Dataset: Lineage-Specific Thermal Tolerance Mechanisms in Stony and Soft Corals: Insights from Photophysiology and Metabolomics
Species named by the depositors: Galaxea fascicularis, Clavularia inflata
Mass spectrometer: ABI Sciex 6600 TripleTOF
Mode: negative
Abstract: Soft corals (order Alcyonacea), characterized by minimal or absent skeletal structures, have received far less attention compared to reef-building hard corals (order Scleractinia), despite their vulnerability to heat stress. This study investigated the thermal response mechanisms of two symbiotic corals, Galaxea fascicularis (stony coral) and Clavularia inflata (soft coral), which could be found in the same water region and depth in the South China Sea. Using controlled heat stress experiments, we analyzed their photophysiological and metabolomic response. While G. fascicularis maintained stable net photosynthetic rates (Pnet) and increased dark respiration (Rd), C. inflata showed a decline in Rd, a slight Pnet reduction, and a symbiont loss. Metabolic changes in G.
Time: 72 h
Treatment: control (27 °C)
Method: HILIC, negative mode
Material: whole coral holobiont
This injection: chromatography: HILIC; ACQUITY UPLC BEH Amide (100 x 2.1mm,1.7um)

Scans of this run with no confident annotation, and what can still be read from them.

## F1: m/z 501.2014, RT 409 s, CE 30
m/z 210.054:19; 242.080:145; 256.130:85; 369.141:192; 386.177:209 = C14H24N7O6- (loss of C4H5NO3); 483.187:176; 484.187:88; 501.205:999 = precursor
[M-H]- of C18H30N8O9; a weak lead is NC(=O)CCC(NC(=O)C(CCC(N)=O)NC(=O)C(CC(N)=O)NC(=O)C(N)CC(N)=O)C(=O)O or something close to it. Class: Polypeptides. This scan alone may not settle the call. (p = 0.51).
Ranked candidates for C18H30N8O9 [M-H]-: NC(=O)CCC(NC(=O)C(CCC(N)=O)NC(=O)C(CC(N)=O)NC(=O)C(N)CC(N)=O)C(=O)O (0.34); not listed (0.66)

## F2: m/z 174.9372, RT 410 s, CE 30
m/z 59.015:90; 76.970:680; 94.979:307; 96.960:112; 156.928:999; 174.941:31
Likely inorganic or metal-containing ion. (p = 0.80)

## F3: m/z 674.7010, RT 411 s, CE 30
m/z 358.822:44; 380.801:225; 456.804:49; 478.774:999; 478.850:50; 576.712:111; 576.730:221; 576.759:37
Likely inorganic or metal-containing ion. (p = 0.80)

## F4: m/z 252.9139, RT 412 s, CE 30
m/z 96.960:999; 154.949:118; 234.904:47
Likely inorganic or metal-containing ion. (p = 0.80)

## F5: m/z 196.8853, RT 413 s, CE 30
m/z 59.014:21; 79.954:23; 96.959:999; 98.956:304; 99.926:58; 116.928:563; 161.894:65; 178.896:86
Likely inorganic or metal-containing ion. (p = 0.80)

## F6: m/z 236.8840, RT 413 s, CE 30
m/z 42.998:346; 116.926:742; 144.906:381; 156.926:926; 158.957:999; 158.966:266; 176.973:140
Best ion formula, uncertain: CHO8S3-. This ion alone may not settle the call. Some main peaks are unassigned, so the spectrum may be mixed. The spectrum may be mixed.

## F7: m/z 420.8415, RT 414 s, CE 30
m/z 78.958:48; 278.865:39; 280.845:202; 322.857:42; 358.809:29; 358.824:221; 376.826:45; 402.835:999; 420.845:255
Likely inorganic or metal-containing ion. (p = 0.80)

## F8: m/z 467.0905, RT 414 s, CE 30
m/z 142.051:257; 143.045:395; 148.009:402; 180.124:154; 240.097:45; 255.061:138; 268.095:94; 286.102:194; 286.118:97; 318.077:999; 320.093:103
Tentative formulas, best first: C23H19N2O7S-, score 0.09. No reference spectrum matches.

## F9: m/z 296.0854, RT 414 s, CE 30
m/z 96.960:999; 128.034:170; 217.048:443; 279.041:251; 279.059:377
The ion is C10H15N3NaO6-. This ion alone may not settle the call. Some main peaks are unassigned, so the spectrum may be mixed.

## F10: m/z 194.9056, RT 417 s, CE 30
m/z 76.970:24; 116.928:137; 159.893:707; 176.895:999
Likely inorganic or metal-containing ion. (p = 0.80)

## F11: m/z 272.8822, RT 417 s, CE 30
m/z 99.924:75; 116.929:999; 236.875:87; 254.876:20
Likely inorganic or metal-containing ion. This scan alone may not settle the call. (p = 0.78)

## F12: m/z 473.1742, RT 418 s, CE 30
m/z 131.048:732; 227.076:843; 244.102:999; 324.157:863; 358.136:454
C16H25N8O9-; most likely C16H26N8O9 as [M-H]-. No structure assigned. This scan alone may not settle the call. (p = 0.91).
Ranked candidates for C16H26N8O9 [M-H]-: NCC(=O)NCC(=O)NC(CC(N)=O)C(=O)NC(CC(N)=O)C(=O)NC(CC(N)=O)C(=O)O (0.07); NC(=O)CC(N)C(=O)NC(CC(N)=O)C(=O)NC(CC(N)=O)C(=O)NC(CC(N)=O)C(=O)O (in silico) (0.05); NC(=O)CC(N)C(=O)NCC(=O)NCC(=O)NC(CC(N)=O)C(=O)NC(CC(N)=O)C(=O)O (0.05); NCC(=O)NCC(=O)NCC(=O)NCC(=O)NCC(=O)NCC(=O)NCC(=O)NCC(=O)O (0.04); NCC(=O)NCC(=O)NCC(=O)NCC(=O)NC(CC(N)=O)C(=O)NC(CC(N)=O)C(=O)O (0.03); not listed (0.76)

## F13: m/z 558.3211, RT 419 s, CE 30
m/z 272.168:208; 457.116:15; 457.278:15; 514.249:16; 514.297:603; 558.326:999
Tentative formulas, best first: C28H49NO8P-, score 0.53; C35H44NO5-, score 0.23. Top candidate: [M-H]- of C28H50NO8P. Assuming C28H49NO8P-: fragment formulas: 514.297 C26H45NO7P-, 272.168 C17H22NO2-. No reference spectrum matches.

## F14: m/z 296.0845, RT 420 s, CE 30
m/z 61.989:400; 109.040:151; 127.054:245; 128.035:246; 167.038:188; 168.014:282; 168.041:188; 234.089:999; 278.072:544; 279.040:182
The ion is C10H15N3NaO6-. This ion alone may not settle the call.

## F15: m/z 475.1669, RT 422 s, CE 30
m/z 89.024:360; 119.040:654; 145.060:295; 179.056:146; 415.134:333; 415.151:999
Best ion formula, uncertain: C17H31O15-. This ion alone may not settle the call. Some main peaks are unassigned, so the spectrum may be mixed.
